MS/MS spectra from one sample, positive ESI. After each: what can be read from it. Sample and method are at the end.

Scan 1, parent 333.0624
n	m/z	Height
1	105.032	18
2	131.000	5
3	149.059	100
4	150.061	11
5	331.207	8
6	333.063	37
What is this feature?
[M+Na]+ of C12H14N4O4S, probably Sulfadimethoxine, COc1cc(NS(=O)(=O)c2ccc(N)cc2)nc(OC)n1. Class: Benzene and substituted derivatives. Another ion of the same compound would help confirm this. Confidence 0.74. Retention time: 261 s.
Fragment ions: m/z 333.063 C12H14N4NaO4S+ (precursor) | m/z 149.059 C9H9O2+ | m/z 105.032 C7H5O+

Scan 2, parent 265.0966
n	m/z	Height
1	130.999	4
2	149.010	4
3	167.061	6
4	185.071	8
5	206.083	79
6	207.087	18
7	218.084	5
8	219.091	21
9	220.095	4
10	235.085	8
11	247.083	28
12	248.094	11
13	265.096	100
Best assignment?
[M+H]+ of C16H12N2O2, probably Perlolyrine, OCc1ccc(-c2nccc3c2[nH]c2ccccc23)o1. Confidence 0.74. Retention time: 237 s.
Chance of each structure for C16H12N2O2 [M+H]+: Perlolyrine, OCc1ccc(-c2nccc3c2[nH]c2ccccc23)o1: 0.74 | something else: 0.26
Fragment ions: m/z 265.096 C16H13N2O2+ (precursor) | m/z 248.094 C16H12N2O+• | m/z 235.085 C15H11N2O+ (CH2O lost) | m/z 219.091 C15H11N2+ (CH2O2 lost) | m/z 206.083 C14H10N2+• | m/z 185.071 C11H9N2O+ (C5H4O lost)

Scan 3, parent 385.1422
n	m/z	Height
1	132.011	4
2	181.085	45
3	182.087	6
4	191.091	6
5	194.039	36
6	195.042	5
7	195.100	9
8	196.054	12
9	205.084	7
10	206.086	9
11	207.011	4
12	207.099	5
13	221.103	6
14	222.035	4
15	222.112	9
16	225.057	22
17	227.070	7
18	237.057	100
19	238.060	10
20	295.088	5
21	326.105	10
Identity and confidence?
Best ion formula, uncertain: C17H25N2O6S+. Confidence 0.72. Retention time: 134 s.
Fragment ions: m/z 326.105 C15H20NO5S+ (C2H5NO lost) | m/z 295.088 C17H15N2OS+ (H10O5 lost) | m/z 237.057 C12H13O3S+ | m/z 225.057 C11H13O3S+ | m/z 222.112 C12H16NO3+ | m/z 222.035 C14H8NS+ | m/z 207.099 C12H15O3+ | m/z 207.011 C10H7O3S+ | m/z 205.084 C12H13O3+ | m/z 196.054 C10H12O2S+• | m/z 195.100 C11H15O3+ | m/z 194.039 C10H10O2S+• | m/z 191.091 C8H15O5+ | m/z 181.085 C10H13O3+ | m/z 132.011 C4H6NO2S+

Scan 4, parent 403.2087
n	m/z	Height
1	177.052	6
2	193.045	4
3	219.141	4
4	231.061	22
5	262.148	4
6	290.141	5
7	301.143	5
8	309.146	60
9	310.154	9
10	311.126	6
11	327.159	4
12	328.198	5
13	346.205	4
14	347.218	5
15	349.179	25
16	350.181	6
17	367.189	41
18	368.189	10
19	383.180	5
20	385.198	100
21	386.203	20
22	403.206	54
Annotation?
Best ion formula, uncertain: C21H32NaO6+. Retention time: 293 s.

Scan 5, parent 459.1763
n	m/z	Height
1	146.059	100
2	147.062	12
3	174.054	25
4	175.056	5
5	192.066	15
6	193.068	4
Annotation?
Best ion formula, uncertain: C23H27N2O8+. Another ion of the same compound would help confirm this. Confidence 0.52. Retention time: 188 s.
Fragment ions: m/z 192.066 C13H8N2+• | m/z 174.054 C10H8NO2+ | m/z 146.059 C9H8NO+

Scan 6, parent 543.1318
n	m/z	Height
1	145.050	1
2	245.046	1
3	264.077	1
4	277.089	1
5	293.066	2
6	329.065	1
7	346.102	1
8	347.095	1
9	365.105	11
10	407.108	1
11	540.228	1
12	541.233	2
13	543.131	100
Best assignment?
C21H28NaO15+; most likely C21H28O15 as [M+Na]+. No structure assigned. This scan alone may not settle the call. Confidence 0.84. Retention time: 15 s.
Fragment ions: m/z 543.131 C21H28NaO15+ (precursor) | m/z 347.095 C14H19O10+

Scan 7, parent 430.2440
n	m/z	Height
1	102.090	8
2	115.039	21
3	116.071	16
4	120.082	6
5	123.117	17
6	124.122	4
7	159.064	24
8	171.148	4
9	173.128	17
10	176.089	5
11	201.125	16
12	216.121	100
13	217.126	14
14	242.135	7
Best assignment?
[M+H]+ of C21H35NO8, probably COC(=O)CCC(=O)OCCN1C(C)(C)CC(OC(=O)CCC(=O)OC)CC1(C)C. Confidence 0.76. Retention time: 234 s.
Chance of each structure for C21H35NO8 [M+H]+: COC(=O)CCC(=O)OCCN1C(C)(C)CC(OC(=O)CCC(=O)OC)CC1(C)C: 0.76 | something else: 0.24
Fragment ions: m/z 216.121 C10H18NO4+ | m/z 201.125 C14H17O+ | m/z 159.064 C7H11O4+ (*CCOC(=O)CCC(=O)OC) | m/z 123.117 C9H15+ | m/z 116.071 C5H10NO2+ | m/z 115.039 C5H7O3+ (*C(=O)CCC(=O)OC)

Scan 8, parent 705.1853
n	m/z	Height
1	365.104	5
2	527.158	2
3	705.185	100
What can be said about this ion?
C27H38NaO20+; most likely C27H38O20 as [M+Na]+. No structure assigned. This scan alone may not settle the call. Confidence 0.90. Retention time: 15 s.

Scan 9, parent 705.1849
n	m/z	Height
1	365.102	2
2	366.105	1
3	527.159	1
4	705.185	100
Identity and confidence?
C27H38NaO20+; most likely C27H38O20 as [M+Na]+. No structure assigned. This scan alone may not settle the call. Confidence 0.88. Retention time: 14 s.
Fragment ions: m/z 705.185 C27H38NaO20+ (precursor) | m/z 527.159 C20H31O16+

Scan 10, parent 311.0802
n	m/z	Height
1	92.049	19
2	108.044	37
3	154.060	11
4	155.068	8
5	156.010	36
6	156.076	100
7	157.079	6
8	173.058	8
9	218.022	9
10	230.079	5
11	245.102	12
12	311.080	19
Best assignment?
[M+H]+ of C12H14N4O4S, probably Sulfadimethoxine, COc1cc(NS(=O)(=O)c2ccc(N)cc2)nc(OC)n1. Class: Benzene and substituted derivatives. Confidence 0.79. Retention time: 262 s.
Chance of each structure for C12H14N4O4S [M+H]+: Sulfadimethoxine, COc1cc(NS(=O)(=O)c2ccc(N)cc2)nc(OC)n1: 0.79 | sulphamoprine, COc1cc(OC)nc(NS(=O)(=O)c2ccc(N)cc2)n1: 0.09 | Sulfadoxine, COc1ncnc(NS(=O)(=O)c2ccc(N)cc2)c1OC: 0.05 | something else: 0.07
Fragment ions: m/z 311.080 C12H15N4O4S+ (precursor) | m/z 245.102 C12H13N4O2+ (H2O2S lost) | m/z 218.022 C6H8N3O4S+ (*S(=O)(=O)Nc1cc(OC)nc(OC)n1) | m/z 156.076 C6H10N3O2+ (*Nc1cc(OC)nc(OC)n1) | m/z 156.010 C6H6NO2S+ (*S(=O)(=O)c1ccc(N)cc1) | m/z 154.060 C6H8N3O2+ (*Nc1cc(OC)nc(OC)n1) | m/z 108.044 C6H6NO+ | m/z 92.049 C6H6N+ (*c1ccc(N)cc1)

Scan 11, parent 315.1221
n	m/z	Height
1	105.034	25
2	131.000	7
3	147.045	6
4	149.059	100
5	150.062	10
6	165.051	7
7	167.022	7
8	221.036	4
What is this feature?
[M+H]+ of C18H18O5, probably Diethylene glycol dibenzoate, O=C(OCCOCCOC(=O)c1ccccc1)c1ccccc1. This scan alone may not settle the call. Confidence 0.77. Retention time: 203 s.
Chance of each structure for C18H18O5 [M+H]+: Diethylene glycol dibenzoate, O=C(OCCOCCOC(=O)c1ccccc1)c1ccccc1: 0.77 | something else: 0.23
Fragment ions: m/z 149.059 C9H9O2+ (*CCOC(=O)c1ccccc1) | m/z 105.034 C7H5O+ benzoyl

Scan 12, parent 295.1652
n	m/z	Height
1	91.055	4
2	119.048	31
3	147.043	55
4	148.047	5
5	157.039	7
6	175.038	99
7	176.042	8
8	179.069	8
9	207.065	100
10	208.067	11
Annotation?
[M+H]+ of C15H22N2O4, probably Sinapoylputrescine, COc1cc(C=CC(=O)NCCCCN)cc(OC)c1O. Confidence 0.77. Retention time: 171 s.
Chance of each structure for C15H22N2O4 [M+H]+: Sinapoylputrescine, COc1cc(C=CC(=O)NCCCCN)cc(OC)c1O: 0.77 | something else: 0.23
Fragment ions: m/z 207.065 C11H11O4+ (*C(=O)C=Cc1cc(OC)c(O)c(OC)c1) | m/z 179.069 C10H11O3+ (*C=Cc1cc(OC)c(O)c(OC)c1) | m/z 157.039 C9H5N2O+ | m/z 147.043 C9H7O2+ coumaroyl acylium | m/z 119.048 C8H7O+

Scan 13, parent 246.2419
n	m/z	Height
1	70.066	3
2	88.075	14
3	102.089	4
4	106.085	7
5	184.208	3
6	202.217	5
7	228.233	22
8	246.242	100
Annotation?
Ion formula C14H32NO2+; adduct and structure open. This scan alone may not settle the call. Retention time: 303 s.

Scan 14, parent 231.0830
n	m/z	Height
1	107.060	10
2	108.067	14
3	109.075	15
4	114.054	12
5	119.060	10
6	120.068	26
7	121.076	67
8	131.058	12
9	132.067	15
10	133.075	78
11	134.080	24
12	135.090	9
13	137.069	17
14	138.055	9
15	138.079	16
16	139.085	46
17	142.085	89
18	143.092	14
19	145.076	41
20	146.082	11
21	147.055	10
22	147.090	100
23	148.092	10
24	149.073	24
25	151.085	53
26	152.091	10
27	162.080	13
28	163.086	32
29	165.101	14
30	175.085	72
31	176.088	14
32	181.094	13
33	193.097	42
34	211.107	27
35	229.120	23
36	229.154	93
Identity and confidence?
Fragments with one fitting formula: 133.075 C8H9N2+, 114.054 C5H8NO2+, 109.075 C6H9N2+, 107.060 C6H7N2+. Formula: undetermined. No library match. Retention time: 24 s.

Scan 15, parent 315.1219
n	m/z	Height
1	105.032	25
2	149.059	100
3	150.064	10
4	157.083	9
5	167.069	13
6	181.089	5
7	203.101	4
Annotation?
[M+H]+ of C18H18O5; best candidate, uncertain: Diethylene glycol dibenzoate, O=C(OCCOCCOC(=O)c1ccccc1)c1ccccc1. Confidence 0.67. Retention time: 44 s.
Chance of each structure for C18H18O5 [M+H]+: Diethylene glycol dibenzoate, O=C(OCCOCCOC(=O)c1ccccc1)c1ccccc1: 0.67 | something else: 0.33
Fragment ions: m/z 167.069 C9H11O3+ | m/z 149.059 C9H9O2+ | m/z 105.032 C7H5O+

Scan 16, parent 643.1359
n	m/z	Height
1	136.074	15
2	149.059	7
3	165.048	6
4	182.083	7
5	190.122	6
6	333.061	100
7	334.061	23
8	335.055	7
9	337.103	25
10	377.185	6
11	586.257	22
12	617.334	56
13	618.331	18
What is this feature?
Ion formula C24H28N8NaO8S2+; adduct and structure open. This scan alone may not settle the call. Confidence 0.96. Retention time: 264 s.
Fragment ions: m/z 190.122 C12H16NO+ | m/z 136.074 C6H8N4+•

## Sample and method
Source given for the study: food metagenome
Mass spectrometer: maXis
Food category: beverage_alcoholic
Material: beverage
Setting: liquid
Extract: ethanol-water (9:1)
Method: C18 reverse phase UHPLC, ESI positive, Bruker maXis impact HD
Title: GFOP - Food - Beverage - Data set 1
